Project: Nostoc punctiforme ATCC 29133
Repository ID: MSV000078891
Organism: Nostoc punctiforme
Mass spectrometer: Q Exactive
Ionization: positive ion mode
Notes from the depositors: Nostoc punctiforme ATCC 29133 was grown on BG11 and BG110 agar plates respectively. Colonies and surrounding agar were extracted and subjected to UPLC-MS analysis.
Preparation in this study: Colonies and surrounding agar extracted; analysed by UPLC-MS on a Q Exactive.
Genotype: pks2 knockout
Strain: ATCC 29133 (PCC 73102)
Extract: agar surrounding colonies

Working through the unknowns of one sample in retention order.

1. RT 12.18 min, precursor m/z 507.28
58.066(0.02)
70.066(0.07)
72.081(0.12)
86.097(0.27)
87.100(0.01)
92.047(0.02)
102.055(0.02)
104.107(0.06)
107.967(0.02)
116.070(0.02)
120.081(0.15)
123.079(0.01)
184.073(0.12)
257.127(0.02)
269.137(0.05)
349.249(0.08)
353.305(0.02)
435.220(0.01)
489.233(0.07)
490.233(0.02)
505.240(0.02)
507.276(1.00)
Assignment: Small ions: 120.081 C8H10N+, 116.070 C5H10NO2+, 104.107 C5H14NO+, 102.055 C4H8NO2+, 86.097 C5H12N+, 72.081 C4H10N+, 70.066 C4H8N+, 58.066 C3H8N+. Often a marker: 120.081 (phenylalanine immonium), 104.107 (choline), 70.066 (proline immonium); isomers are possible.

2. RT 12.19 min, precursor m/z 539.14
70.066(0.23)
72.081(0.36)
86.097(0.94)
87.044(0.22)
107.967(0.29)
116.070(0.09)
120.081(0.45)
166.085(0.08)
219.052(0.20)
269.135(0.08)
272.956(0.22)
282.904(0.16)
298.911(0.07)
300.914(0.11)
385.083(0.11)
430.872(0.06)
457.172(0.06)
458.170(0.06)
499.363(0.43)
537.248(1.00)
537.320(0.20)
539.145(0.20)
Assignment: Small ions: 120.081 C8H10N+, 116.070 C5H10NO2+, 87.044 C4H7O2+, 86.097 C5H12N+, 72.081 C4H10N+, 70.066 C4H8N+. Often a marker: 120.081 (phenylalanine immonium), 70.066 (proline immonium); isomers are possible.

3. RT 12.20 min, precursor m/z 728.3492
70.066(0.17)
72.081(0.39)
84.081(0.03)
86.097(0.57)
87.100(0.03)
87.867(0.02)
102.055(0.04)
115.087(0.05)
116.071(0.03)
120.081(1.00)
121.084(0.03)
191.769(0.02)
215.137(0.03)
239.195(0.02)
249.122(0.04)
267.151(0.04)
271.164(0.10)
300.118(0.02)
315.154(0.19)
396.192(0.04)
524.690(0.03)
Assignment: Small ions: 120.081 C8H10N+, 115.087 C5H11N2O+, 86.097 C5H12N+, 72.081 C4H10N+, 70.066 C4H8N+. Often a marker: 120.081 (phenylalanine immonium), 86.097 (leucine or isoleucine immonium), 70.066 (proline immonium); isomers are possible.

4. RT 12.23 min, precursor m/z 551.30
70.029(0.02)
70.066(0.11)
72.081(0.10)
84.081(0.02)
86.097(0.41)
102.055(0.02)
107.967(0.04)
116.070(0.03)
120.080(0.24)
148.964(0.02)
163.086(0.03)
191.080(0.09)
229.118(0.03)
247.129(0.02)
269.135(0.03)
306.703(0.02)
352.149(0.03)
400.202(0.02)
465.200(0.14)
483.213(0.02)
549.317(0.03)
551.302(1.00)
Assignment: Small ions: 120.080 C8H10N+, 116.070 C5H10NO2+, 86.097 C5H12N+, 84.081 C5H10N+, 72.081 C4H10N+, 70.066 C4H8N+, 70.029 C3H4NO+. Often a marker: 120.080 (phenylalanine immonium), 86.097 (leucine or isoleucine immonium), 70.066 (proline immonium); isomers are possible.

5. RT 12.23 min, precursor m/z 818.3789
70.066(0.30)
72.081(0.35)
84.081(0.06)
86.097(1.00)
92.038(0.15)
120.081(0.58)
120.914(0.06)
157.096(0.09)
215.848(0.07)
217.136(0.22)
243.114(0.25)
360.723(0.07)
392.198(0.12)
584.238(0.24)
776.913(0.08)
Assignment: Small ions: 120.081 C8H10N+, 86.097 C5H12N+, 84.081 C5H10N+, 72.081 C4H10N+, 70.066 C4H8N+. Often a marker: 120.081 (phenylalanine immonium), 86.097 (leucine or isoleucine immonium), 70.066 (proline immonium); isomers are possible.

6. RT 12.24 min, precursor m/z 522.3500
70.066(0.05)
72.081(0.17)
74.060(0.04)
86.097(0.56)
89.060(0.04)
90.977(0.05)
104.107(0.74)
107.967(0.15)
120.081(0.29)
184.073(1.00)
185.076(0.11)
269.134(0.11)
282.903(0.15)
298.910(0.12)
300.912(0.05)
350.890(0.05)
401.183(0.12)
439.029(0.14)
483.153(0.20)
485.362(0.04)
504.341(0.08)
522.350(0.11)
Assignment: Small ions: 120.081 C8H10N+, 104.107 C5H14NO+, 86.097 C5H12N+, 72.081 C4H10N+, 70.066 C4H8N+. Often a marker: 120.081 (phenylalanine immonium), 104.107 (choline); isomers are possible.

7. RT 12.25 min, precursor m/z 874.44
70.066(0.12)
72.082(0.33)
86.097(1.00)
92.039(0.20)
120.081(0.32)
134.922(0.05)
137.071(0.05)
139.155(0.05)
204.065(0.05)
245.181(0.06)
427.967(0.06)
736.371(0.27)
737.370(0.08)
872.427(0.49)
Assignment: Small ions: 137.071 C7H9N2O+, 120.081 C8H10N+, 86.097 C5H12N+, 70.066 C4H8N+. Often a marker: 120.081 (phenylalanine immonium), 86.097 (leucine or isoleucine immonium); isomers are possible.

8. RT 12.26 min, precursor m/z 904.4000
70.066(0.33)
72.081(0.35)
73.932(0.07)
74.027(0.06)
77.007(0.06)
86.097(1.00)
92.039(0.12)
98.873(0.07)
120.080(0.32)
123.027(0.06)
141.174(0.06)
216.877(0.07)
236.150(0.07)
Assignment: Small ions: 120.080 C8H10N+, 86.097 C5H12N+, 72.081 C4H10N+, 70.066 C4H8N+. Often a marker: 120.080 (phenylalanine immonium), 86.097 (leucine or isoleucine immonium), 70.066 (proline immonium); isomers are possible.
